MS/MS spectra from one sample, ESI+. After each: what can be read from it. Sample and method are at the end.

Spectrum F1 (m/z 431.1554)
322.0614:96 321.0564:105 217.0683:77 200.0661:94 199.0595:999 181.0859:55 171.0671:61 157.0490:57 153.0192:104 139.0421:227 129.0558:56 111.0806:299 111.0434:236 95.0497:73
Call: Fragments with one fitting formula: 111.0806 C7H11O+, 95.0497 C6H7O+. No confident formula. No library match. tR 247 s.

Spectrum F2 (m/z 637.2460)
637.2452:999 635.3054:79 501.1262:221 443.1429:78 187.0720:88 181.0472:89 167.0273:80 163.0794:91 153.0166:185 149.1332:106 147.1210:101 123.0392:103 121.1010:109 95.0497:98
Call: Fragments with one fitting formula: 149.1332 C11H17+, 121.1010 C9H13+, 95.0497 C6H7O+. No confident formula. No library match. tR 248 s.

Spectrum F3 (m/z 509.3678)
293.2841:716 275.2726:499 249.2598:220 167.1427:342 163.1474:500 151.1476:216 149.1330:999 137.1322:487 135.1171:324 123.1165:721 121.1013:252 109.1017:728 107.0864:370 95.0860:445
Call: Fragments with one fitting formula: 151.1476 C11H19+, 149.1330 C11H17+, 137.1322 C10H17+, 135.1171 C10H15+, 123.1165 C9H15+, 121.1013 C9H13+, 109.1017 C8H13+, 107.0864 C8H11+, 95.0860 C7H11+. No confident formula. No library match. tR 256 s.

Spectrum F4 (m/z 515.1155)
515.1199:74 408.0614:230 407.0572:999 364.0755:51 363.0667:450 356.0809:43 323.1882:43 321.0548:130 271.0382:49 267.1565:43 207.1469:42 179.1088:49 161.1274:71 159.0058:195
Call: Likely formula C23H24O12 ([M+Na]+, ion C23H24NaO12+). A better scan would help confirm this. tR 258 s.
Peak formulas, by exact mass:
- 159.0058: C7H4NaO3+
- 407.0572: C16H16NaO11+
- 515.1199: C23H24NaO12+ (precursor)

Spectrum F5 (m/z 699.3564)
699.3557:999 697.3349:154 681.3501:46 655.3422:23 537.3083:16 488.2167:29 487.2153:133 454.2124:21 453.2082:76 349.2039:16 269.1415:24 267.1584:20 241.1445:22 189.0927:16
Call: Precursor loses H2O to 681.3501. No confident formula. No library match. tR 273 s.

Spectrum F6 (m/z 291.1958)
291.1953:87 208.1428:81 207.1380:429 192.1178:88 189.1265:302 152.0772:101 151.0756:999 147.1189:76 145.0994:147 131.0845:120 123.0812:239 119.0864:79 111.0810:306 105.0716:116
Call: Best ion formula, uncertain: C18H27O3+. A better scan would help confirm this. tR 284 s.
Peak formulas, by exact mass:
- 111.0810: C7H11O+
- 119.0864: C9H11+
- 123.0812: C8H11O+
- 151.0756: C9H11O2+
- 207.1380: C13H19O2+
- 291.1953: C18H27O3+ (precursor)

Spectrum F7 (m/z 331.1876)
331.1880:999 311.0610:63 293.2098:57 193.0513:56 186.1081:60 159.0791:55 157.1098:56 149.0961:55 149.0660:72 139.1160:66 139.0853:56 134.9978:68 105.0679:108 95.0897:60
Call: Best ion formula, uncertain: C18H28NaO4+. tR 285 s.

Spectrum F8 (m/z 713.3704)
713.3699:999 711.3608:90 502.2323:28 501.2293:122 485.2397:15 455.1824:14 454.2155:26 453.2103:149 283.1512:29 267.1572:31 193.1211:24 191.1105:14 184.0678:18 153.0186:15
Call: No confident formula. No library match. tR 293 s.

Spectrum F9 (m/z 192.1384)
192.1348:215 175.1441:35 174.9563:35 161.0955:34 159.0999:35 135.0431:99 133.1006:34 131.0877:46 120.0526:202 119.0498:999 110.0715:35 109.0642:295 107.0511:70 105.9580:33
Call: Best ion formula, uncertain: C12H18NO+. This spectrum alone may not be enough to confirm it. tR 300 s.
Peak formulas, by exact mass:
- 109.0642: C7H9O+
- 119.0498: C8H7O+

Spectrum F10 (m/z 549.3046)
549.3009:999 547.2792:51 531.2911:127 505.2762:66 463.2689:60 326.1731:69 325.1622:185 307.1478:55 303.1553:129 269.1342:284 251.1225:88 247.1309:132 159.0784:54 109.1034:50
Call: Best ion formula, uncertain: C28H46NaO9+. A better scan would help confirm this. tR 309 s.

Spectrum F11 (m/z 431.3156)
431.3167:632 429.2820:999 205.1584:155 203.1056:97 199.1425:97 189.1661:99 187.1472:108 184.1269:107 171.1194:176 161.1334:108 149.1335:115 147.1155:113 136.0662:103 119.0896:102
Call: Best ion formula, uncertain: C27H43O4+. Much of the strong signal is not assigned to this ion. tR 310 s.

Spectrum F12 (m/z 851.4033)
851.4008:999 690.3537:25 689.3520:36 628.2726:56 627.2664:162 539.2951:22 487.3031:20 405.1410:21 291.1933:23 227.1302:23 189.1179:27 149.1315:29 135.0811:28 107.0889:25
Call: Precursor loses C6H10O5 to 689.3520. Fragments with one fitting formula: 135.0811 C9H11O+. No confident formula. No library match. tR 312 s.

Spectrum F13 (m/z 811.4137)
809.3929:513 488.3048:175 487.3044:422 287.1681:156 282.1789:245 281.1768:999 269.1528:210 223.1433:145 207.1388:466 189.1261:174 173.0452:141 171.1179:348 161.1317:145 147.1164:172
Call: Fragments with one fitting formula: 171.1179 C13H15+, 147.1164 C11H15+. No confident formula. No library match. tR 313 s.

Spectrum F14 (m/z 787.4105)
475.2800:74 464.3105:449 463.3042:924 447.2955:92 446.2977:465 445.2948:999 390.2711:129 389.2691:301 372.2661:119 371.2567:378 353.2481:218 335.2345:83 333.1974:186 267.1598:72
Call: Precursor loses C12H20O10 to 463.3042. No confident formula. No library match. tR 316 s.

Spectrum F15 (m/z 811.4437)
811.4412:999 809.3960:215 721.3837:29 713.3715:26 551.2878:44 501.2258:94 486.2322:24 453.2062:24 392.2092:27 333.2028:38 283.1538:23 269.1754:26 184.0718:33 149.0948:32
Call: No confident formula. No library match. tR 317 s.

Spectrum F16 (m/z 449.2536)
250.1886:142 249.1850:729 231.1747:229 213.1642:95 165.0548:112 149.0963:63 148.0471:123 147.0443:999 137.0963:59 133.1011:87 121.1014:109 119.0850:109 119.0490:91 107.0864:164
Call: Best ion formula, uncertain: C25H37O7+. tR 321 s.
Peak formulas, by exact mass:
- 107.0864: C8H11+
- 119.0490: C8H7O+
- 119.0850: C9H11+
- 121.1014: C9H13+
- 133.1011: C10H13+
- 137.0963: C9H13O+
- 147.0443: C9H7O2+
- 149.0963: C10H13O+
- 165.0548: C9H9O3+
- 213.1642: C16H21+
- 231.1747: C16H23O+
- 249.1850: C16H25O2+

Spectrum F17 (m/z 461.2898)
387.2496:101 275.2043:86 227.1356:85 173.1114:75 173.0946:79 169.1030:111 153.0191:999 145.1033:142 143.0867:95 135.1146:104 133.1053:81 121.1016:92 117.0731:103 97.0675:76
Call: Best ion formula, uncertain: C27H41O6+. tR 326 s.
Peak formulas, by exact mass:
- 121.1016: C9H13+
- 143.0867: C11H11+
- 153.0191: C7H5O4+

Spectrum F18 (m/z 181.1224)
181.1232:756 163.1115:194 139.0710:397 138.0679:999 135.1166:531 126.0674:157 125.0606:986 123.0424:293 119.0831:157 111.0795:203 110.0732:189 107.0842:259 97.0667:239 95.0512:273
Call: Likely formula C11H16O2 ([M+H]+, ion C11H17O2+). tR 335 s.
Peak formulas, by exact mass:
- 125.0606: C7H9O2+
- 135.1166: C10H15+
- 138.0679: C8H10O2+•
- 163.1115: C11H15O+
- 181.1232: C11H17O2+ (precursor)
Candidates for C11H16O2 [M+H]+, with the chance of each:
- 35% Dihydroactinidiolide, CC1(C)CCCC2(C)OC(=O)C=C12
- 4% 4-hydroxy-5,8,8-trimethylbicyclo[3.2.1]oct-3-en-2-one, CC12CCC(C(=O)C=C1O)C2(C)C
- 4% C=C1C(=O)OCC2(C)CCCCC12
- 57% not listed

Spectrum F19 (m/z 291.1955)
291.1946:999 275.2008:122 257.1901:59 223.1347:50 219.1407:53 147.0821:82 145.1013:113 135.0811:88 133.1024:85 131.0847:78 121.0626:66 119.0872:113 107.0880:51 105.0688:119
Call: Best ion formula, uncertain: C18H27O3+. tR 336 s.

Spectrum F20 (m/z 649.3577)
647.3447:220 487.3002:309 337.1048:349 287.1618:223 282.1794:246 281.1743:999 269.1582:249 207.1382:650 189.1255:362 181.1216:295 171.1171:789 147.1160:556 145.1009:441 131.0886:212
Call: Fragments with one fitting formula: 171.1171 C13H15+, 145.1009 C11H13+. No confident formula. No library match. tR 337 s.

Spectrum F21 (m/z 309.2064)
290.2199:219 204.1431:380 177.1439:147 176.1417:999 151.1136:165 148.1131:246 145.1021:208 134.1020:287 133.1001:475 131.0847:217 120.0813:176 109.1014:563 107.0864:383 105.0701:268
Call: Fragments with one fitting formula: 145.1021 C11H13+, 120.0813 C8H10N+, 109.1014 C8H13+, 107.0864 C8H11+, 105.0701 C8H9+. Often a marker: 120.0813 (phenylalanine immonium); isomers are possible. No confident formula. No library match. tR 341 s.

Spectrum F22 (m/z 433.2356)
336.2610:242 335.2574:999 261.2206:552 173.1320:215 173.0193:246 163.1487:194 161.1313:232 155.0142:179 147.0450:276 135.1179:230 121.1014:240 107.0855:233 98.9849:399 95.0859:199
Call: Likely formula C21H37O7P ([M+H]+, ion C21H38O7P+). Class: Glycerophospholipids. A better scan would help confirm this. tR 342 s.
Peak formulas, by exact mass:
- 95.0859: C7H11+
- 98.9849: H4O4P+
- 107.0855: C8H11+
- 121.1014: C9H13+
- 135.1179: C10H15+
- 147.0450: C9H7O2+
- 163.1487: C12H19+
- 173.1320: C13H17+
- 261.2206: C18H29O+
- 335.2574: C21H35O3+

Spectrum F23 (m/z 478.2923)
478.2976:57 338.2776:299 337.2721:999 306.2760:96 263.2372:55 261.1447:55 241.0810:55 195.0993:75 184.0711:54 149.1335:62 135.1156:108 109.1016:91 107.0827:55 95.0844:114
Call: Composition C23H45NO7P+; not identified further. tR 342 s.

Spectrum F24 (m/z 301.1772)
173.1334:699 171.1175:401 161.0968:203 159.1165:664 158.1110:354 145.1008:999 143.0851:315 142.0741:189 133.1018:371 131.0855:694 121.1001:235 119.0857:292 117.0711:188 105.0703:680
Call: Best ion formula, uncertain: C17H26NaO3+. tR 343 s.
Peak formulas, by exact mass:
- 105.0703: C8H9+
- 119.0857: C9H11+
- 131.0855: C10H11+
- 133.1018: C10H13+
- 143.0851: C11H11+
- 145.1008: C11H13+
- 159.1165: C12H15+
- 161.0968: C11H13O+
- 171.1175: C13H15+
- 173.1334: C13H17+

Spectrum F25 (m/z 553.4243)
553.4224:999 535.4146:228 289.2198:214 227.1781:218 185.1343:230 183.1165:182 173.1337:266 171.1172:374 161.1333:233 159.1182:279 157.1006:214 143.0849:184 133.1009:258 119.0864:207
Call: Best ion formula, uncertain: C36H57O4+. tR 346 s.
Peak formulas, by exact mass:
- 119.0864: C9H11+
- 133.1009: C10H13+
- 143.0849: C11H11+
- 157.1006: C12H13+
- 161.1333: C12H17+
- 171.1172: C13H15+
- 173.1337: C13H17+
- 183.1165: C14H15+
- 535.4146: C36H55O3+
- 553.4224: C36H57O4+ (precursor)

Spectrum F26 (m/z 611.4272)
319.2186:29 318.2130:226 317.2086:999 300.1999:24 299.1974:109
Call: Best ion formula, uncertain: C36H60NaO6+. tR 346 s.
Peak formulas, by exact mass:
- 299.1974: C18H28NaO2+
- 317.2086: C18H30NaO3+

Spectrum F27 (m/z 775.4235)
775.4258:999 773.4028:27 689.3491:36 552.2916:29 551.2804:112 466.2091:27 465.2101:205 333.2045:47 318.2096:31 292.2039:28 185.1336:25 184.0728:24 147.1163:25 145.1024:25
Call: Best ion formula, uncertain: C40H64NaO13+. tR 346 s.
Peak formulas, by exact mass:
- 147.1163: C11H15+
- 184.0728: C9H12O4+•
- 185.1336: C14H17+
- 292.2039: C18H28O3+•
- 333.2045: C18H30NaO4+
- 551.2804: C27H44NaO10+
- 689.3491: C35H54NaO12+
- 775.4258: C40H64NaO13+ (precursor)
Candidates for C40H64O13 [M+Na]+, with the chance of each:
- 11% CCC(=O)C1CC(C)C2(CCC3(C)C4=C(CCC32C)C2(C)CCC(OC3OC(COC5OCC(O)C(O)C5O)C(O)C(O)C3O)C(C)(CO)C2CC4)O1
- 89% not listed

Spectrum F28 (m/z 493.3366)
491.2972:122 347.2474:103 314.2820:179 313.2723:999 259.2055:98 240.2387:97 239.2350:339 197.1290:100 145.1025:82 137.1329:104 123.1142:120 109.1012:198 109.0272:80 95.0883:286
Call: Composition C25H49O9+; not identified further. tR 349 s.

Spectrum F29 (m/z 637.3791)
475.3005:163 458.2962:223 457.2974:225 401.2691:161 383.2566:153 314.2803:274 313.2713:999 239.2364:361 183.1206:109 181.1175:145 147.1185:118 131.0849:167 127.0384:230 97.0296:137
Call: Composition C31H57O13+; not identified further. A better scan would help confirm this. tR 349 s.

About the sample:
Sample origin: Acer (maple)
Instrument: maXis
Study design: A laboratory Atta texana fungus garden fed maple leaves was deconstructed into maple leaves, four fungus garden layers (A to D, top to bottom) and three trash locations (top, middle, bottom). Extracts were profiled by LC-MS/MS to map how molecules change as plant material passes through the garden.
Material: maple leaves
Extract: dichloromethane-methanol (2:1)
Method: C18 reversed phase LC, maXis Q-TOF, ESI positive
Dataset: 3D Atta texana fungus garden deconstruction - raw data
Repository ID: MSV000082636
